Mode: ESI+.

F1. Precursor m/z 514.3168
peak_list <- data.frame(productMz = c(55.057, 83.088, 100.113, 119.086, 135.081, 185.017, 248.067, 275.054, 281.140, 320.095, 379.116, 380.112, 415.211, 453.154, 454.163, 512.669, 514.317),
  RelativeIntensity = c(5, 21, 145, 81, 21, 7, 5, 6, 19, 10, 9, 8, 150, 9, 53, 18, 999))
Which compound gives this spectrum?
Fragments with one fitting formula: 135.081 C9H11O+, 119.086 C9H11+, 100.113 C6H14N+. Tentative formulas, best first: C30H44NO6+ 0.39. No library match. Observed at 43 s.

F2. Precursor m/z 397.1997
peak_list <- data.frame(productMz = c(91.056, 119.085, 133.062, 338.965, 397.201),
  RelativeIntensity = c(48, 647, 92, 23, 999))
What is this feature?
Best ion formula, uncertain: C24H29O5+. A better scan would help confirm this. Observed at 44 s.

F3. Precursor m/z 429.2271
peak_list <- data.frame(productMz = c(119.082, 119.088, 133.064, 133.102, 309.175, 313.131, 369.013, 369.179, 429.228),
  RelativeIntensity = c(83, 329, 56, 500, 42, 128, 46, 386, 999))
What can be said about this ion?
Best ion formula, uncertain: C25H33O6+. Observed at 44 s.

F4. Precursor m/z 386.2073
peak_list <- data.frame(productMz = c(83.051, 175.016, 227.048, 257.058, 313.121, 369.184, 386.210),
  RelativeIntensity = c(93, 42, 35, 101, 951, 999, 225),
  annotation = c(NA, "C6H8O4P+", NA, "C11H14O5P+ loss of C8H19N", "C15H22O5P+ loss of C4H11N", "C19H30O5P+ loss of NH3", "C19H33NO5P+ (precursor)"))
What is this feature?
Best ion formula, uncertain: C19H33NO5P+. Confidence 0.57. Observed at 49 s.

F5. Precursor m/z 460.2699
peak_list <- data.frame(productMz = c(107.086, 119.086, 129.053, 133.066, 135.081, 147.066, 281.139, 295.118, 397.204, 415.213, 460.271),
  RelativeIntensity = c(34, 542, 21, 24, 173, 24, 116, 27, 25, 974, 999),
  annotation = c(NA, "C9H11+", NA, NA, "C9H11O+", NA, "C15H21O5+ loss of C11H17NO", NA, NA, "C24H31O6+ loss of C2H7N", "C26H38NO6+ (precursor)"))
Best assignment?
Best ion formula, uncertain: C26H38NO6+. Confidence 0.59. Observed at 50 s.

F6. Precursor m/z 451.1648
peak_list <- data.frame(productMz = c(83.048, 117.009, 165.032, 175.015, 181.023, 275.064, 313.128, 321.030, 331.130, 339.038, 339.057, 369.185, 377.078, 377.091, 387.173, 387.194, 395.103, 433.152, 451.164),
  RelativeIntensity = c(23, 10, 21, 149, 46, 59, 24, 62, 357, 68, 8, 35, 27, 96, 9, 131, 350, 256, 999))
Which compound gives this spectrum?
Neutral losses: C4H8 to 395.103. Tentative formulas, best first: C21H28N2O7P+ 0.36. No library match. Observed at 52 s.

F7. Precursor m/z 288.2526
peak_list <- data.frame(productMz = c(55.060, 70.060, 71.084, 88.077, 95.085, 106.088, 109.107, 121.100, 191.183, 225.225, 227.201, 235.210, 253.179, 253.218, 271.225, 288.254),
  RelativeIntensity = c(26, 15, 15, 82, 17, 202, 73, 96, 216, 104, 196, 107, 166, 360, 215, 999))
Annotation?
Best ion formula, uncertain: C16H34NO3+. A better scan would help confirm this. Observed at 54 s.

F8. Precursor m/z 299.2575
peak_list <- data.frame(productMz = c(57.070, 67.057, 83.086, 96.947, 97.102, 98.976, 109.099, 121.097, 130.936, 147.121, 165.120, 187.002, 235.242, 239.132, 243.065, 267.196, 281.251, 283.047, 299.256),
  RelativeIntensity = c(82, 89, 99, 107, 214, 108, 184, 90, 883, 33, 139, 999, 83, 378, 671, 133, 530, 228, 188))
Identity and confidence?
C18H35O3+; most likely C18H34O3 as [M+H]+. No structure assigned. Much of the strong signal is not assigned to this ion. Observed at 54 s.

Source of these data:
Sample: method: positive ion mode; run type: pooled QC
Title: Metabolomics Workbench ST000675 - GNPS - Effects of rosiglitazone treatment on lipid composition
Tags: Metabolomics Workbench, ST000675, MS analysis
